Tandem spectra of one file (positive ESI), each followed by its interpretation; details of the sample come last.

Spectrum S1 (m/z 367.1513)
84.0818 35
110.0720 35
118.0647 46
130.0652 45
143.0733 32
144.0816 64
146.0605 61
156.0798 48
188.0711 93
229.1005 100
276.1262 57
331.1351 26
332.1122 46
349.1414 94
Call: The ion is C17H23N2O7+. tR 76 s.
Peaks: 84.0818 C5H10N+ | 118.0647 C8H8N+ | 130.0652 C9H8N+ | 143.0733 C10H9N+• | 144.0816 C10H10N+ | 146.0605 C9H8NO+ | 188.0711 C11H10NO2+ | 332.1122 C17H18NO6+ (loss of H2O + NH3) | 349.1414 C17H21N2O6+ (loss of H2O)

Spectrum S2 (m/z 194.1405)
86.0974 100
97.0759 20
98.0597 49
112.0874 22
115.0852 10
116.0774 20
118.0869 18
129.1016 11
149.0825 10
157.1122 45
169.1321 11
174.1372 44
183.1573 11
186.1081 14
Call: Best ion formula, uncertain: C9H16N5+. tR 77 s.
Peaks: 86.0974 C5H12N+ | 97.0759 C5H9N2+ (loss of C4H7N3) | 112.0874 C5H10N3+ (loss of C4H6N2) | 149.0825 C7H9N4+ (loss of C2H7N)

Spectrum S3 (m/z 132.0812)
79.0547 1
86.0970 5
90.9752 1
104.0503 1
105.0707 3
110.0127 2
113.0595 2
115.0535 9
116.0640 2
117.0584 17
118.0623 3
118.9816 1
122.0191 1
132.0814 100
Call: The ion is C9H10N+. A better scan would help confirm this. tR 77 s.

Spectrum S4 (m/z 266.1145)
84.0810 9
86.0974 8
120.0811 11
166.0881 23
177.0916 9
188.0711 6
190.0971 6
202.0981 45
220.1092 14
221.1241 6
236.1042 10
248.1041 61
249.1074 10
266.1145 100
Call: Ion C12H16N3O4+, likely [M+H]+ of C12H15N3O4; structure open. tR 77 s.
Peaks: 84.0810 C5H10N+ | 86.0974 C5H12N+ | 120.0811 C8H10N+ | 177.0916 C11H13O2+ (loss of CH3N3O2) | 188.0711 C11H10NO2+ (loss of CH6N2O2) | 190.0971 C10H12N3O+ (loss of C2H4O3) | 202.0981 C11H12N3O+ (loss of CH2O2 + H2O) | 220.1092 C11H14N3O2+ (loss of CH2O2) | 236.1042 C11H14N3O3+ (loss of CH2O) | 248.1041 C12H14N3O3+ (loss of H2O) | 266.1145 C12H16N3O4+ (precursor)

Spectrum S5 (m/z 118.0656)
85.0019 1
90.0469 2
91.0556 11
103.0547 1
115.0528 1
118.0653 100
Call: The ion is C8H8N+. A better scan would help confirm this. tR 78 s.
Peaks: 90.0469 C7H6+• | 91.0556 C7H7+ (loss of HCN) | 118.0653 C8H8N+ (precursor)

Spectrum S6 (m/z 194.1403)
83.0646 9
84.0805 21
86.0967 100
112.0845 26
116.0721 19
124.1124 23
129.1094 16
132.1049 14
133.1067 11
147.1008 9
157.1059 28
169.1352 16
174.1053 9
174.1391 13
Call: Best ion formula, uncertain: C8H20NO4+. A better scan would help confirm this. tR 78 s.

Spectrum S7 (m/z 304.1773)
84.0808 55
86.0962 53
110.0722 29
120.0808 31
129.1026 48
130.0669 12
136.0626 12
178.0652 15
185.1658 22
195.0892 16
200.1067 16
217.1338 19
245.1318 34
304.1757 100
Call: [M+H]+ of C15H21N5O2; a weak lead is N=C(N)NCCCC1NC(=O)C(Cc2ccccc2)NC1=O or something close to it. Class: Carboxylic acids and derivatives. A better scan would help confirm this. tR 79 s.
Peaks: 84.0808 C5H10N+ | 86.0962 C5H12N+ | 110.0722 C5H8N3+ | 120.0808 C8H10N+ | 129.1026 C6H13N2O+ | 136.0626 C5H6N5+ | 178.0652 C13H8N+ | 195.0892 C8H11N4O2+ | 217.1338 C13H17N2O+ (loss of C2H5N3O) | 304.1757 C15H22N5O2+ (precursor)
Candidates for C15H21N5O2 [M+H]+, with the chance of each: N=C(N)NCCCC1NC(=O)C(Cc2ccccc2)NC1=O, p=69% | none of these, p=31%

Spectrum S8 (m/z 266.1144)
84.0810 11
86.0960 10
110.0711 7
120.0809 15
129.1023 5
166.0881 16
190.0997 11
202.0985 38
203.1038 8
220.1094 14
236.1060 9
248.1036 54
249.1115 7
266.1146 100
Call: Ion C12H16N3O4+, likely [M+H]+ of C12H15N3O4; structure open. tR 79 s.
Peaks: 84.0810 C5H10N+ | 86.0960 C5H12N+ | 110.0711 C5H8N3+ | 120.0809 C8H10N+ | 129.1023 C6H13N2O+ | 202.0985 C11H12N3O+ (loss of CH2O2 + H2O) | 220.1094 C11H14N3O2+ (loss of CH2O2) | 248.1036 C12H14N3O3+ (loss of H2O) | 249.1115 C12H15N3O3+• | 266.1146 C12H16N3O4+ (precursor)

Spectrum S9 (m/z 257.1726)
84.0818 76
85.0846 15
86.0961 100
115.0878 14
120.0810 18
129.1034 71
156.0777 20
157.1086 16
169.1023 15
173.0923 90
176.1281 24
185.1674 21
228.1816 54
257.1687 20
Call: By mass alone: 157.1086 C6H13N4O+, 120.0810 C8H10N+, 86.0961 C5H12N+. Candidate ion formulas, none certain: C10H21N6O2+, score 0.19. tR 79 s.

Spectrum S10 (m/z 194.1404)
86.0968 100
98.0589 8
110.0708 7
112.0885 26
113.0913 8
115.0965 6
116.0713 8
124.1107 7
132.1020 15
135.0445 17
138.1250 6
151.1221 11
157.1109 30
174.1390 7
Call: Best ion formula, uncertain: C8H20NO4+. A better scan would help confirm this. tR 79 s.
Peaks: 86.0968 C5H12N+ | 116.0713 C5H10NO2+ (loss of C3H10O2) | 132.1020 C6H14NO2+ (loss of C2H6O2)

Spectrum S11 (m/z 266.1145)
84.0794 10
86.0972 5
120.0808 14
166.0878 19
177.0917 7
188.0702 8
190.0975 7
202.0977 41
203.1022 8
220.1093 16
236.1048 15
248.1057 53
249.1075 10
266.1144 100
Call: Ion C12H16N3O4+, likely [M+H]+ of C12H15N3O4; structure open. tR 80 s.
Peaks: 86.0972 C5H12N+ | 120.0808 C8H10N+ | 166.0878 C9H12NO2+ | 177.0917 C11H13O2+ (loss of CH3N3O2) | 188.0702 C11H10NO2+ (loss of CH6N2O2) | 190.0975 C10H12N3O+ (loss of C2H4O3) | 202.0977 C11H12N3O+ (loss of CH2O2 + H2O) | 220.1093 C11H14N3O2+ (loss of CH2O2) | 236.1048 C11H14N3O3+ (loss of CH2O) | 266.1144 C12H16N3O4+ (precursor)

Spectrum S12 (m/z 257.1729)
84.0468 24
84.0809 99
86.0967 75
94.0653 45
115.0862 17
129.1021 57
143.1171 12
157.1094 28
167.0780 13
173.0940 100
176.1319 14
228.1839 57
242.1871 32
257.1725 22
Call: By mass alone: 94.0653 C6H8N+, 86.0967 C5H12N+, 84.0809 C5H10N+. tR 80 s.

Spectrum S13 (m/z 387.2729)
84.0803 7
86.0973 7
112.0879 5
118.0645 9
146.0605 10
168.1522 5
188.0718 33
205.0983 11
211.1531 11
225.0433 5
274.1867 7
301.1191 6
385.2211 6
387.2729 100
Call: Ion C17H35N6O4+, likely [M+H]+ of C17H34N6O4; structure open. Class: Polypeptides. tR 80 s.
Peaks: 84.0803 C5H10N+ | 86.0973 C5H12N+ | 112.0879 C5H10N3+ | 146.0605 C9H8NO+ | 188.0718 C11H10NO2+ | 205.0983 C11H13N2O2+ | 274.1867 C11H24N5O3+ | 387.2729 C17H35N6O4+ (precursor)

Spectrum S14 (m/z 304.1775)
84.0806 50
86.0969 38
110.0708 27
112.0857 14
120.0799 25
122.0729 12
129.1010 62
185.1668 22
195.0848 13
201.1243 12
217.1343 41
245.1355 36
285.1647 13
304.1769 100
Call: Best ion formula, uncertain: C15H22N5O2+. tR 80 s.
Peaks: 84.0806 C5H10N+ | 86.0969 C5H12N+ | 110.0708 C5H8N3+ | 122.0729 C8H10O+• | 217.1343 C13H17N2O+ (loss of C2H5N3O) | 304.1769 C15H22N5O2+ (precursor)

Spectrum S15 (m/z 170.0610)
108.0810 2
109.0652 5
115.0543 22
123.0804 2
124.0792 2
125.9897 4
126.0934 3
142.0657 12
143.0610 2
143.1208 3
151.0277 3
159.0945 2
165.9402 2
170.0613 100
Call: Best ion formula, uncertain: C11H8NO+. tR 80 s.
Peaks: 115.0543 C9H7+ (loss of C2HNO) | 142.0657 C10H8N+ (loss of CO) | 170.0613 C11H8NO+ (precursor)
Candidates, with the chance of each: Indoleacrylic acid, O=C(O)C=Cc1c[nH]c2ccccc12 as [M+H-H2O]+, p=30% | 3-(1-benzofuran-3-yl)prop-2-enenitrile, N#CC=Cc1coc2ccccc12 as [M+H]+, p=5% | none of these, p=65%

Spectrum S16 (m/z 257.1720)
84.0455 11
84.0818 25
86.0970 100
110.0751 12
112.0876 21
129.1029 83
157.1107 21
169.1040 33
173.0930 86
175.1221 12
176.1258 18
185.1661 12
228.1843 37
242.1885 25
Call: Not annotated. tR 81 s.

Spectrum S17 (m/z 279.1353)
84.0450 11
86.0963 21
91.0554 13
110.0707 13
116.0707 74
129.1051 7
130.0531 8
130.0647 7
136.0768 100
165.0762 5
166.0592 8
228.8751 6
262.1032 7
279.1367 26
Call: [M+H]+ of C14H18N2O4; probably tyrosyl-proline, NC(Cc1ccc(O)cc1)C(=O)N1CCCC1C(=O)O or a near isomer. Class: Carboxylic acids and derivatives. tR 81 s.
Peaks: 84.0450 C4H6NO+ | 86.0963 C5H12N+ | 91.0554 C7H7+ | 116.0707 C5H10NO2+ | 130.0647 C9H8N+ | 136.0768 C8H10NO+ | 279.1367 C14H19N2O4+ (precursor)
Candidates for C14H18N2O4 [M+H]+, with the chance of each: tyrosyl-proline, NC(Cc1ccc(O)cc1)C(=O)N1CCCC1C(=O)O, p=43% | none of these, p=57%

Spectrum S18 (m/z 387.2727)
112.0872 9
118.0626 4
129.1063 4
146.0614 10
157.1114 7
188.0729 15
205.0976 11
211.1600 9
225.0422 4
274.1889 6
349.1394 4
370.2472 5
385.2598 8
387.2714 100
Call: Ion C17H35N6O4+, likely [M+H]+ of C17H34N6O4; structure open. A better scan would help confirm this. tR 81 s.
Peaks: 112.0872 C5H10N3+ | 146.0614 C9H8NO+ | 205.0976 C11H13N2O2+ | 274.1889 C11H24N5O3+ | 370.2472 C17H32N5O4+ (loss of NH3) | 387.2714 C17H35N6O4+ (precursor)

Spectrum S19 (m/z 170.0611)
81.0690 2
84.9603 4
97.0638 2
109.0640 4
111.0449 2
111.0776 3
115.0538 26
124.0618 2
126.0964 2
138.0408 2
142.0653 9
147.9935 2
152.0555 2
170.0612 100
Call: Ion C11H8NO+, likely [M+H]+ of C11H7NO; structure open. tR 81 s.
Peaks: 115.0538 C9H7+ (loss of C2HNO) | 142.0653 C10H8N+ (loss of CO) | 170.0612 C11H8NO+ (precursor)

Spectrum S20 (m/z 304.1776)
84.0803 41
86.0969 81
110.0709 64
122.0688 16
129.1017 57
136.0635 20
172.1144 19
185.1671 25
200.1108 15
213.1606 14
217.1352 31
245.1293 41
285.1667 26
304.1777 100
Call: [M+H]+ of C15H21N5O2; a weak lead is N=C(N)NCCCC1NC(=O)C(Cc2ccccc2)NC1=O or something close to it. Class: Carboxylic acids and derivatives. A better scan would help confirm this. tR 82 s.
Peaks: 84.0803 C5H10N+ | 86.0969 C5H12N+ | 110.0709 C5H8N3+ | 136.0635 C7H8N2O+• | 217.1352 C13H17N2O+ (loss of C2H5N3O) | 245.1293 C14H17N2O2+ (loss of CH5N3) | 304.1777 C15H22N5O2+ (precursor)
Candidates for C15H21N5O2 [M+H]+, with the chance of each: N=C(N)NCCCC1NC(=O)C(Cc2ccccc2)NC1=O, p=68% | none of these, p=32%

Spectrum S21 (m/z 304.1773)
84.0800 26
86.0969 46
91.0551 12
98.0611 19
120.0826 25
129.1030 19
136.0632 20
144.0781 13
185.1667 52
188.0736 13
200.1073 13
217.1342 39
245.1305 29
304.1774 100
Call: The ion is C15H22N5O2+. Class: Carboxylic acids and derivatives. A better scan would help confirm this. tR 83 s.
Peaks: 86.0969 C5H12N+ | 91.0551 C7H7+ | 98.0611 C5H8NO+ | 129.1030 C6H13N2O+ | 144.0781 C5H10N3O2+ | 200.1073 C13H14NO+ | 217.1342 C13H17N2O+ (loss of C2H5N3O) | 245.1305 C14H17N2O2+ (loss of CH5N3) | 304.1774 C15H22N5O2+ (precursor)

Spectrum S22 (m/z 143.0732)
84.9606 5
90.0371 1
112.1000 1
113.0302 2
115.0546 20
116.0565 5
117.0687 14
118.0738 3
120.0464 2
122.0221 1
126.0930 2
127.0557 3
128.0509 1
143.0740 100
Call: By mass alone: 128.0509 C9H6N+, 127.0557 C10H7+, 115.0546 C9H7+. tR 83 s.

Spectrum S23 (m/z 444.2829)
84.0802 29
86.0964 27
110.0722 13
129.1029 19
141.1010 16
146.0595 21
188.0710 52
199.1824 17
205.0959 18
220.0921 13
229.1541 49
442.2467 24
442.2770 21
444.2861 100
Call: Ion C20H38N5O6+, likely [M+H]+ of C20H37N5O6; structure open. A better scan would help confirm this. tR 84 s.
Peaks: 84.0802 C5H10N+ | 86.0964 C5H12N+ | 110.0722 C5H8N3+ | 129.1029 C6H13N2O+ | 146.0595 C7H6N4+• | 188.0710 C11H10NO2+ | 199.1824 C11H23N2O+ | 444.2861 C20H38N5O6+ (precursor)

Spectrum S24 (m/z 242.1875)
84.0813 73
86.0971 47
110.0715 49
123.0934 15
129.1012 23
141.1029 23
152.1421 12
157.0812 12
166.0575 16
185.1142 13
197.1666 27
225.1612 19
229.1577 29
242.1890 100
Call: Best ion formula, uncertain: C12H24N3O2+. Class: Carboxylic acids and derivatives. tR 84 s.
Peaks: 84.0813 C5H10N+ | 86.0971 C5H12N+ | 110.0715 C5H8N3+ | 141.1029 C7H13N2O+ | 197.1666 C11H21N2O+ (loss of CH3NO) | 225.1612 C12H21N2O2+ (loss of NH3) | 242.1890 C12H24N3O2+ (precursor)
Candidates for C12H25N3O3 [M+H-H2O]+, with the chance of each: H-Lys-Leu-OH, CC(C)CC(NC(=O)C(N)CCCCN)C(=O)O, p=30% | none of these, p=70%

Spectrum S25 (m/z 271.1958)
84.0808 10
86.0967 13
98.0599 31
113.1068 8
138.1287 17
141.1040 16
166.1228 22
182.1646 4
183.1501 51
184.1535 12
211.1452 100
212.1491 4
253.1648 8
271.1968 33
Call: By mass alone: 138.1287 C9H16N+, 113.1068 C6H13N2+, 86.0967 C5H12N+, 84.0808 C5H10N+. tR 85 s.

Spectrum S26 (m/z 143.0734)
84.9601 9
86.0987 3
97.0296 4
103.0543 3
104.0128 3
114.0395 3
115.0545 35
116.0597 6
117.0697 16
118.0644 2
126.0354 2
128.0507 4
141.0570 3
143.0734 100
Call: By mass alone: 128.0507 C9H6N+, 115.0545 C9H7+, 103.0543 C8H7+, 97.0296 C5H5O2+. tR 86 s.

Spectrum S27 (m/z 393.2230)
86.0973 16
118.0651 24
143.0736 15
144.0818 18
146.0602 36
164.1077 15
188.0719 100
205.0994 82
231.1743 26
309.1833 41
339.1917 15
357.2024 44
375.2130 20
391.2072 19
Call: Best ion formula, uncertain: C17H33N2O8+. A better scan would help confirm this. tR 86 s.
Peaks: 86.0973 C5H12N+ | 118.0651 C8H8N+ | 143.0736 C10H9N+• | 144.0818 C10H10N+ | 146.0602 C9H8NO+ | 164.1077 C10H14NO+ | 188.0719 C11H10NO2+ | 231.1743 C16H23O+ | 309.1833 C16H25N2O4+ (loss of CH8O4) | 339.1917 C17H27N2O5+ (loss of 3 H2O) | 357.2024 C17H29N2O6+ (loss of 2 H2O) | 375.2130 C17H31N2O7+ (loss of H2O)

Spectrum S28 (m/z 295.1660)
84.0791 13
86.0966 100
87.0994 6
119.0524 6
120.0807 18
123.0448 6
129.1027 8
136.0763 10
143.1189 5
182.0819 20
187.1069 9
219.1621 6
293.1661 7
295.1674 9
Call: [M+H]+ of C15H22N2O4; a weak lead is H-Leu-Tyr-OH, CC(C)CC(N)C(=O)NC(Cc1ccc(O)cc1)C(=O)O or something close to it. Class: Carboxylic acids and derivatives. tR 86 s.
Peaks: 86.0966 C5H12N+ | 120.0807 C8H10N+ | 123.0448 C7H7O2+ | 129.1027 C6H13N2O+ | 136.0763 C8H10NO+ | 143.1189 C7H15N2O+ | 182.0819 C9H12NO3+ | 295.1674 C15H23N2O4+ (precursor)
Candidates for C15H22N2O4 [M+H]+, with the chance of each: H-Leu-Tyr-OH, CC(C)CC(N)C(=O)NC(Cc1ccc(O)cc1)C(=O)O, p=63% | Ile-Tyr, CCC(C)C(N)C(=O)NC(Cc1ccc(O)cc1)C(=O)O, p=12% | none of these, p=25%

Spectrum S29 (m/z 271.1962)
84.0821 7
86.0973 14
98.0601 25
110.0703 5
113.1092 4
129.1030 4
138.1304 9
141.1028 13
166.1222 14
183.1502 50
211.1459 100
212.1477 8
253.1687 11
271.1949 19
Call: Best ion formula, uncertain: C12H24N5O2+. What was isolated is the M+1 isotope of that ion. tR 87 s.

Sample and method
Instrument: maXis
Study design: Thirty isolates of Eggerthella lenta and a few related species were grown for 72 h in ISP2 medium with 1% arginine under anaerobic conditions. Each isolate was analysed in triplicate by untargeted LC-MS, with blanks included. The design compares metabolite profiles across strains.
Sample metadata: method: maXis; run type: blank
Project: UCSF E lenta cultures of 30 isolates
Repository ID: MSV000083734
